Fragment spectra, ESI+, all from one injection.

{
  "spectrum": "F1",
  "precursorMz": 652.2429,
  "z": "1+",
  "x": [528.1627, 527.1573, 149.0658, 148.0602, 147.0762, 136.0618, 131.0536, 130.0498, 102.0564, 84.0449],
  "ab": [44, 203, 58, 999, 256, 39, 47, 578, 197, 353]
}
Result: Fragments with one fitting formula: 147.0762 C5H11N2O3+, 130.0498 C5H8NO3+, 102.0564 C4H8NO2+, 84.0449 C4H6NO+. Possible markers: 84.0449 (glutamate or glutamine fragment). Formula: undetermined. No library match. Retention 0.4 min.

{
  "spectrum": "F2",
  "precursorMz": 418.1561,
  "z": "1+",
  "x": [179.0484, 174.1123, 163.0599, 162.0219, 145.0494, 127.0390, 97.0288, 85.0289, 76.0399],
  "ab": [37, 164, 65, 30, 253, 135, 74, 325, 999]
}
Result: Fragments with one fitting formula: 85.0289 C4H5O2+, 76.0399 C2H6NO2+. Formula: undetermined. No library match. Retention 0.4 min.

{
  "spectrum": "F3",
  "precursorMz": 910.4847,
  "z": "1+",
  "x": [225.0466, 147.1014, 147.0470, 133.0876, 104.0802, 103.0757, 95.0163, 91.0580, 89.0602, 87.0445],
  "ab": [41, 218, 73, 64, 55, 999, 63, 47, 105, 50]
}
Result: Fragments with one fitting formula: 89.0602 C4H9O2+, 87.0445 C4H7O2+. Formula: undetermined. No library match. Retention 10.4 min.

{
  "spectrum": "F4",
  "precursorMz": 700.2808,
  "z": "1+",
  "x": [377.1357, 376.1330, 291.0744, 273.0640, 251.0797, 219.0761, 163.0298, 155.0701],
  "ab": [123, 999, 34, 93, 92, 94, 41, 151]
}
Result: Candidate ion formulas, none certain: C36H41F3N3O8+, score 0.84. Top candidate: [M+H]+ of C36H40F3N3O8. Under C36H41F3N3O8+: peaks explained: 273.0640 C15H8F3N2+, 251.0797 C13H10F3N2+. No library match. Retention 4.9 min.

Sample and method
Species: Homo sapiens
Mass spectrometer: Q Exactive
Study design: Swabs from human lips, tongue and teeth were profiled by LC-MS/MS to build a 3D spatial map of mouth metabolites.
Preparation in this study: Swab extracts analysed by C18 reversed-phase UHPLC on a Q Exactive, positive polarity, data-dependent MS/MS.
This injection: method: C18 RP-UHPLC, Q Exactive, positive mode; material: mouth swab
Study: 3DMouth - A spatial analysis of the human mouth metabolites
